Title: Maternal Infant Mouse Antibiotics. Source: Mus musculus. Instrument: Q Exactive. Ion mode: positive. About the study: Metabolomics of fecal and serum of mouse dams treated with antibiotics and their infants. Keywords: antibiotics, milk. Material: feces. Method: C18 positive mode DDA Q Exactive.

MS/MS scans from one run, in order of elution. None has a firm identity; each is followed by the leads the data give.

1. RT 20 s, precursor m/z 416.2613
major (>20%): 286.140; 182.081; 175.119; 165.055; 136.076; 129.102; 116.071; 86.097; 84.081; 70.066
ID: Fragments with one fitting formula: 136.076 C8H10NO+, 129.102 C6H13N2O+, 116.071 C5H10NO2+, 86.097 C5H12N+, 84.081 C5H10N+, 70.066 C4H8N+.

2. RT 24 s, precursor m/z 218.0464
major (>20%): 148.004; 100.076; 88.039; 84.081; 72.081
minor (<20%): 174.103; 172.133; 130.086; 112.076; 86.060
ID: Likely formula C6H13NO4S ([M+Na]+, ion C6H13NNaO4S+). This ion alone may not settle the call. (p = 0.90).
Peaks: 72.081 C4H10N+; 84.081 C5H10N+; 86.060 C4H8NO+; 88.039 C3H6NO2+; 100.076 C5H10NO+; 112.076 C6H10NO+; 130.086 C6H12NO2+ loss of HNaO2S; 148.004 C2H7NNaO3S+ loss of C4H6O

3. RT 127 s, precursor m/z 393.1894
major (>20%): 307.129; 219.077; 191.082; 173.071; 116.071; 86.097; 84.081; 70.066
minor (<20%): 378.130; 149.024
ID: Fragments with one fitting formula: 116.071 C5H10NO2+, 86.097 C5H12N+, 84.081 C5H10N+, 70.066 C4H8N+.

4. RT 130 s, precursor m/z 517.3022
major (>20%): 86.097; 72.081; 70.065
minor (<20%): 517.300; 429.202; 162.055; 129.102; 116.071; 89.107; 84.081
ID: Tentatively osimertinib, C=CC(=O)Nc1cc(Nc2nccc(-c3cn(C)c4ccccc34)n2)c(OC)cc1N(C)CCN(C)C or a related isomer (C28H33N7O2, [M+NH4]+). (p = 0.65).
Chance of each structure for C28H33N7O2 [M+NH4]+: osimertinib, C=CC(=O)Nc1cc(Nc2nccc(-c3cn(C)c4ccccc34)n2)c(OC)cc1N(C)CCN(C)C (10%); something else (90%)
Peaks: 70.065 C4H8N+; 72.081 C4H10N+; 84.081 C5H10N+; 86.097 C5H12N+; 89.107 C4H13N2+; 116.071 C5H10NO2+; 129.102 C6H13N2O+; 162.055 C9H8NO2+; 517.300 C28H37N8O2+ (precursor)

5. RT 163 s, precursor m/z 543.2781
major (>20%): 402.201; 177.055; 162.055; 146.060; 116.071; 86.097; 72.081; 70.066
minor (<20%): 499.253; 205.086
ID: Likely formula C26H40N4O7 ([M+Na]+, ion C26H40N4NaO7+). Class: Carboxylic acids and derivatives. This ion alone may not settle the call. (p = 0.85).
Peaks: 70.066 C4H8N+; 72.081 C4H10N+; 86.097 C5H12N+; 116.071 C5H10NO2+; 146.060 C9H8NO+; 162.055 C9H8NO2+; 177.055 C10H9O3+; 205.086 C12H13O3+; 402.201 C19H29N3NaO5+; 499.253 C24H36N4NaO6+ loss of C2H4O

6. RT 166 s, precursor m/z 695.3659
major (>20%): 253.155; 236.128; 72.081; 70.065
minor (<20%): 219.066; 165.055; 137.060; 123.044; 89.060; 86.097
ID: Fragments with one fitting formula: 137.060 C8H9O2+, 123.044 C7H7O2+, 89.060 C4H9O2+, 86.097 C5H12N+, 72.081 C4H10N+, 70.065 C4H8N+. Tentative formulas, best first: C37H51N4O9+ (score 0.17, explains 93%).

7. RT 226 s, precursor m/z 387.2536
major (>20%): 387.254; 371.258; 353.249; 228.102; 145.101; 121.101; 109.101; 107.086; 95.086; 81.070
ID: Best ion formula, uncertain: C24H35O4+. (p = 0.76).
Peaks: 81.070 C6H9+; 95.086 C7H11+; 107.086 C8H11+; 109.101 C8H13+; 145.101 C11H13+; 387.254 C24H35O4+ (precursor)

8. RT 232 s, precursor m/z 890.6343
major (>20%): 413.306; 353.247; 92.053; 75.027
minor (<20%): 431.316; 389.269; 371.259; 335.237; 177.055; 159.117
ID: Fragments with one fitting formula: 159.117 C12H15+.

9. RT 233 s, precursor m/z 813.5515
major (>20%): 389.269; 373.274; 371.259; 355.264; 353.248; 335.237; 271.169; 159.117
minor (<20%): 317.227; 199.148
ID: Ion formula C48H77O10+; adduct and structure open. A better scan would help confirm this. (p = 0.90).
Peaks: 159.117 C12H15+; 199.148 C15H19+; 271.169 C18H23O2+; 317.227 C24H29+; 335.237 C24H31O+; 353.248 C24H33O2+; 355.264 C24H35O2+; 371.259 C24H35O3+; 373.274 C24H37O3+; 389.269 C24H37O4+

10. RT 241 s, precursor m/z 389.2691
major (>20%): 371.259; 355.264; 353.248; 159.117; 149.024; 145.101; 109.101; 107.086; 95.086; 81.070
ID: Ion formula C24H37O4+; adduct and structure open. A better scan would help confirm this. (p = 0.97).
Peaks: 81.070 C6H9+; 95.086 C7H11+; 107.086 C8H11+; 109.101 C8H13+; 145.101 C11H13+; 149.024 C8H5O3+; 159.117 C12H15+; 353.248 C24H33O2+ loss of 2 H2O; 371.259 C24H35O3+ loss of H2O

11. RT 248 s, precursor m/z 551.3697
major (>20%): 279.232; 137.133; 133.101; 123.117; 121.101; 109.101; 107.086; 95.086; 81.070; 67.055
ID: Best ion formula, uncertain: C30H51N2O7+. (p = 0.57).
Peaks: 67.055 C5H7+; 81.070 C6H9+; 95.086 C7H11+; 107.086 C8H11+; 109.101 C8H13+; 123.117 C9H15+; 133.101 C10H13+; 137.133 C10H17+; 279.232 C18H31O2+

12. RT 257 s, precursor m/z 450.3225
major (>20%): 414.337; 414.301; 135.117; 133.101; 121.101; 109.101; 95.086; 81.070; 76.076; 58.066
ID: Ion formula C26H44NO5+; adduct and structure open. Class: Steroids and steroid derivatives. (p = 1.00).
Peaks: 58.066 C3H8N+; 76.076 C3H10NO+; 81.070 C6H9+; 95.086 C7H11+; 109.101 C8H13+; 133.101 C10H13+; 135.117 C10H15+; 414.301 C26H40NO3+ loss of 2 H2O

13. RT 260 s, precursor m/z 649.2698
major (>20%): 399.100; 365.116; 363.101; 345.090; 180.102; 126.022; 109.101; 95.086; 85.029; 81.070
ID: Fragments with one fitting formula: 109.101 C8H13+, 95.086 C7H11+, 85.029 C4H5O2+, 81.070 C6H9+.

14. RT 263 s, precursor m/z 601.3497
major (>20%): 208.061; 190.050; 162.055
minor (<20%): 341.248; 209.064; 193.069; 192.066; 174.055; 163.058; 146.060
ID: Unassigned.

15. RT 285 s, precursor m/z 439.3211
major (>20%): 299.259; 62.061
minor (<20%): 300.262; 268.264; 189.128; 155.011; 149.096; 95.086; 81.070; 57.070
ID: Best ion formula, uncertain: C29H43O3+. The call may need more than this one scan. (p = 0.69).
Peaks: 57.070 C4H9+; 81.070 C6H9+; 95.086 C7H11+; 149.096 C10H13O+; 189.128 C13H17O+; 299.259 C18H35O3+

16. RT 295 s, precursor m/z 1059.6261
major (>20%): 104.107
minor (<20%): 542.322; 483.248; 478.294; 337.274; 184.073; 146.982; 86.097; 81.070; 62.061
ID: Fragments with one fitting formula: 104.107 C5H14NO+, 86.097 C5H12N+, 62.061 C2H8NO+.

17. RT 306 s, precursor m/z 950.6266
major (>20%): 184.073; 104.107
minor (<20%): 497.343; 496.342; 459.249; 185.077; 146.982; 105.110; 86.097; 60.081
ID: Fragments with one fitting formula: 104.107 C5H14NO+, 86.097 C5H12N+.

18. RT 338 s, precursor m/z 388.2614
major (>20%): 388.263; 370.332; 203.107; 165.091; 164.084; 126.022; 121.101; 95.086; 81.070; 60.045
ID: Fragments with one fitting formula: 165.091 C10H13O2+, 95.086 C7H11+, 81.070 C6H9+, 60.045 C2H6NO+.

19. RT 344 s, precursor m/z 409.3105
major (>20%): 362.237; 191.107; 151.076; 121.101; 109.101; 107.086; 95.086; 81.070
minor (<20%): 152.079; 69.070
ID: Fragments with one fitting formula: 151.076 C9H11O2+, 109.101 C8H13+, 107.086 C8H11+, 95.086 C7H11+, 81.070 C6H9+, 69.070 C5H9+.

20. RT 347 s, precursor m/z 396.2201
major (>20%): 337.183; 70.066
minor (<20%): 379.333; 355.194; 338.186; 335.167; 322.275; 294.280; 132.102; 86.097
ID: Tentative formulas, best first: C21H34NO4S+ (score 0.60, explains 70%). Top candidate: [M+H]+ of C21H33NO4S. If C21H34NO4S+: fragments: 355.194 C19H31O4S+, 337.183 C19H29O3S+, 335.167 C19H27O3S+, 132.102 C6H14NO2+, 86.097 C5H12N+, 70.066 C4H8N+.

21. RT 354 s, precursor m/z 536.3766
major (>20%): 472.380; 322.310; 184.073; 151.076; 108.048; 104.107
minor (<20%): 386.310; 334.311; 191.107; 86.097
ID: Fragments with one fitting formula: 151.076 C9H11O2+, 104.107 C5H14NO+, 86.097 C5H12N+. Tentative formulas, best first: C31H54NO4S+ (score 0.21, explains 93%).

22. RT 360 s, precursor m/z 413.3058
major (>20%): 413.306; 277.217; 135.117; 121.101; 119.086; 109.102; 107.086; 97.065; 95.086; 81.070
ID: Fragments with one fitting formula: 135.117 C10H15+, 119.086 C9H11+, 109.102 C8H13+, 107.086 C8H11+, 97.065 C6H9O+, 95.086 C7H11+, 81.070 C6H9+.

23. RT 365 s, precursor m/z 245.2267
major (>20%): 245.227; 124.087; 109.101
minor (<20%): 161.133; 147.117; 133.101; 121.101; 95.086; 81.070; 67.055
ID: Ion formula C18H29+; adduct and structure open. (p = 1.00).
Chance of each structure for C18H30O [M+H-H2O]+: octadeca-7,9,12,15-tetraen-6-ol, CCC=CCC=CCC=CC=CC(O)CCCCC (5%); something else (95%)
Peaks: 67.055 C5H7+; 81.070 C6H9+; 95.086 C7H11+; 109.101 C8H13+; 133.101 C10H13+; 147.117 C11H15+ loss of C7H14; 161.133 C12H17+ loss of C6H12; 245.227 C18H29+ (precursor)

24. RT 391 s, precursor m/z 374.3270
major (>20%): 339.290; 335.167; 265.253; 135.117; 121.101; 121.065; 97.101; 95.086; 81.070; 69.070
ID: Ion formula C21H44NO4+; adduct and structure open. Class: Glycerolipids. (p = 1.00).
Peaks: 69.070 C5H9+; 81.070 C6H9+; 95.086 C7H11+; 97.101 C7H13+; 121.065 C8H9O+; 135.117 C10H15+; 265.253 C18H33O+; 339.290 C21H39O3+ loss of H2O + NH3

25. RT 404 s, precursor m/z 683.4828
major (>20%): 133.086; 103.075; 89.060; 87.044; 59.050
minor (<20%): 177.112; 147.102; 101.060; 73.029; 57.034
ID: Fragments with one fitting formula: 147.102 C7H15O3+, 133.086 C6H13O3+, 103.075 C5H11O2+, 101.060 C5H9O2+, 89.060 C4H9O2+, 87.044 C4H7O2+, 73.029 C3H5O2+, 59.050 C3H7O+.

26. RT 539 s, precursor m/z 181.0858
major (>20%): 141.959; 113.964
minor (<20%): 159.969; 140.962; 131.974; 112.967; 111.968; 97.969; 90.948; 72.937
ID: Best ion formula, uncertain: C10H13O3+. Much of the strong signal is not assigned to this ion.
